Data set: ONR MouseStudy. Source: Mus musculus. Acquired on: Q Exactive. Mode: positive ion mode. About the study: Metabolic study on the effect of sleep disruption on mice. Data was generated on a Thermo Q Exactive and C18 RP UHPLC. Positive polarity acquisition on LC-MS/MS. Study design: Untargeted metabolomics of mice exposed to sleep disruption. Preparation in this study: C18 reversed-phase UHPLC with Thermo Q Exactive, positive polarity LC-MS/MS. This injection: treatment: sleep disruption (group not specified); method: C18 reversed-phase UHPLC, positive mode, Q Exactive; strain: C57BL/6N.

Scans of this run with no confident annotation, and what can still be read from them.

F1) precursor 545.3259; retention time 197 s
112.076 12 C6H10NO+
114.091 6 C6H12NO+
319.241 5
337.253 5
394.311 39
395.314 14
411.338 11 C24H47N2OS+ (loss of C3H2O6)
412.320 29
413.325 9
429.348 26 C24H49N2O2S+ (loss of C3O5)
430.344 11
447.358 100 C27H47N2O3+ (loss of H2O4S)
448.361 34
465.369 13 C27H49N2O4+ (loss of SO3)
466.371 4
ID: C27H49N2O7S+; most likely C27H48N2O7S as [M+H]+. No structure assigned. Estimated probability 0.90.
Candidates for C27H48N2O7S [M+H]+, with the chance of each: 17% CC(CCC(=O)NCCCN)C1CCC2C3C(O)CC4CC(OS(=O)(=O)O)CCC4(C)C3CC(O)C12C (in silico) | 4% CC(CCC(=O)NCCCN)C1CCC2C3C(OS(=O)(=O)O)CC4CC(O)CCC4(C)C3CC(O)C12C (in silico) | 79% not listed

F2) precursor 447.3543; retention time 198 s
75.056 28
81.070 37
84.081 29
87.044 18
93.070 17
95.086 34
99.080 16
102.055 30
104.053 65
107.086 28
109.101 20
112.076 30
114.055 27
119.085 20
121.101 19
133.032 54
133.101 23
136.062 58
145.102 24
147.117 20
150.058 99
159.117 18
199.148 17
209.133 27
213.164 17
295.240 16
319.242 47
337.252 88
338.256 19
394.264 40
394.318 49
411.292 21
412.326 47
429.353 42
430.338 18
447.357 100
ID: By mass alone: 159.117 C12H15+, 147.117 C11H15+, 145.102 C11H13+, 119.085 C9H11+, 114.055 C5H8NO2+, 109.101 C8H13+, 107.086 C8H11+, 102.055 C4H8NO2+, 95.086 C7H11+, 93.070 C7H9+, 87.044 C4H7O2+, 84.081 C5H10N+, 81.070 C6H9+, 75.056 C2H7N2O+. Often a marker: 84.081 (lysine or pipecolate immonium); isomers are possible. No formula scored well. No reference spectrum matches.

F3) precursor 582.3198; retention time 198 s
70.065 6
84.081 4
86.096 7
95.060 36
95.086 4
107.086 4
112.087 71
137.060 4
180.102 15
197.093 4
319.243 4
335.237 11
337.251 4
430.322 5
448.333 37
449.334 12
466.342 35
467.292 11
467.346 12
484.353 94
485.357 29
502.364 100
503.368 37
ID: Precursor loses SO3 to 502.364. By mass alone: 95.060 C5H7N2+, 86.096 C5H12N+, 70.065 C4H8N+. No formula scored well. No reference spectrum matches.

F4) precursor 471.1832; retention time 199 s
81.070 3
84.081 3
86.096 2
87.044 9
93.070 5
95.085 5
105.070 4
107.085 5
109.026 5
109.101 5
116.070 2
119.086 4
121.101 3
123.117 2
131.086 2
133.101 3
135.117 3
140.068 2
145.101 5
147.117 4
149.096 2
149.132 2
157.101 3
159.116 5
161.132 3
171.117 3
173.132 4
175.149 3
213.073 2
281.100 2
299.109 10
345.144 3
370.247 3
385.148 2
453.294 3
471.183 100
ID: By mass alone: 173.132 C13H17+, 171.117 C13H15+, 161.132 C12H17+, 159.116 C12H15+, 157.101 C12H13+, 149.132 C11H17+, 147.117 C11H15+, 145.101 C11H13+, 135.117 C10H15+, 131.086 C10H11+, 123.117 C9H15+, 119.086 C9H11+, 116.070 C5H10NO2+, 109.101 C8H13+, 107.085 C8H11+, 105.070 C8H9+, 95.085 C7H11+, 93.070 C7H9+, 87.044 C4H7O2+, 86.096 C5H12N+, 84.081 C5H10N+, 81.070 C6H9+. Often a marker: 86.096 (leucine or isoleucine immonium), 84.081 (lysine or pipecolate immonium); isomers are possible. No formula scored well. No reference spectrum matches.

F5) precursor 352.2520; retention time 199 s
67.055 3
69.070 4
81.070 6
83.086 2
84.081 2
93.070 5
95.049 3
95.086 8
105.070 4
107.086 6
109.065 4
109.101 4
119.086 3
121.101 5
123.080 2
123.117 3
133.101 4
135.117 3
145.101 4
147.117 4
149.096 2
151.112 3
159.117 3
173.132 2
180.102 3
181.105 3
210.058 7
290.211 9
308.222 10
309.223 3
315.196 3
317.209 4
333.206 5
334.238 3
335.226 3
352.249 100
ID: Precursor loses NH3 to 335.226. By mass alone: 173.132 C13H17+, 159.117 C12H15+, 147.117 C11H15+, 145.101 C11H13+, 135.117 C10H15+, 123.117 C9H15+, 119.086 C9H11+, 109.101 C8H13+, 107.086 C8H11+, 105.070 C8H9+, 95.086 C7H11+, 93.070 C7H9+, 84.081 C5H10N+, 83.086 C6H11+, 81.070 C6H9+, 69.070 C5H9+, 67.055 C5H7+. Often a marker: 84.081 (lysine or pipecolate immonium); isomers are possible. No formula scored well. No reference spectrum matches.

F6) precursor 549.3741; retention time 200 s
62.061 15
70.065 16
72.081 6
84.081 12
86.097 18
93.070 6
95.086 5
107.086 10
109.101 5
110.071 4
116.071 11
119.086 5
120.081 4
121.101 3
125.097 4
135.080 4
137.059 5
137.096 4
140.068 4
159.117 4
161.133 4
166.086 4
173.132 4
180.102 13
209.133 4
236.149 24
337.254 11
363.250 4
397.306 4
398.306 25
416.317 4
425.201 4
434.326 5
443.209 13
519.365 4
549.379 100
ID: Precursor loses CH2O to 519.365. By mass alone: 173.132 C13H17+, 161.133 C12H17+, 159.117 C12H15+, 125.097 C8H13O+, 120.081 C8H10N+, 119.086 C9H11+, 116.071 C5H10NO2+, 109.101 C8H13+, 107.086 C8H11+, 95.086 C7H11+, 93.070 C7H9+, 86.097 C5H12N+, 84.081 C5H10N+, 72.081 C4H10N+, 70.065 C4H8N+, 62.061 C2H8NO+. Often a marker: 86.097 (leucine or isoleucine immonium), 84.081 (lysine or pipecolate immonium), 70.065 (proline immonium); isomers are possible. Formula candidates: C27H53N2O9+, score 0.20. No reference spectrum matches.

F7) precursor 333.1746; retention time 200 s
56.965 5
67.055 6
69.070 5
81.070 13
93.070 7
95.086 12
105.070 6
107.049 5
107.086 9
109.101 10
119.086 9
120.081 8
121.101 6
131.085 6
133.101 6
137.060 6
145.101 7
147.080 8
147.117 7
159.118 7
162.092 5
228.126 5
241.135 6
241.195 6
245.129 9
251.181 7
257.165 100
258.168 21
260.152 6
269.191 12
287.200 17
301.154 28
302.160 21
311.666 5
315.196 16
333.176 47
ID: By mass alone: 159.118 C12H15+, 147.117 C11H15+, 145.101 C11H13+, 131.085 C10H11+, 120.081 C8H10N+, 119.086 C9H11+, 109.101 C8H13+, 107.086 C8H11+, 105.070 C8H9+, 95.086 C7H11+, 93.070 C7H9+, 81.070 C6H9+, 69.070 C5H9+, 67.055 C5H7+. No formula scored well. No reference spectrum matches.

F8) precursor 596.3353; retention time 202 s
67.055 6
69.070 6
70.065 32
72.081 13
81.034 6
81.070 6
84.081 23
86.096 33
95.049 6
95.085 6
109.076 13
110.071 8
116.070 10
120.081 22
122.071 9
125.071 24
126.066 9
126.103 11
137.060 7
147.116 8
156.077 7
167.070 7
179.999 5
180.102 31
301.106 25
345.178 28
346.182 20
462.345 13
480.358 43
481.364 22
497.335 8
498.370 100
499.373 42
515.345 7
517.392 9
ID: By mass alone: 147.116 C11H15+, 120.081 C8H10N+, 116.070 C5H10NO2+, 109.076 C6H9N2+, 95.085 C7H11+, 86.096 C5H12N+, 84.081 C5H10N+, 81.070 C6H9+, 81.034 C5H5O+, 72.081 C4H10N+, 70.065 C4H8N+, 69.070 C5H9+, 67.055 C5H7+. Often a marker: 120.081 (phenylalanine immonium), 86.096 (leucine or isoleucine immonium), 84.081 (lysine or pipecolate immonium); isomers are possible. No formula scored well. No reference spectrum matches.
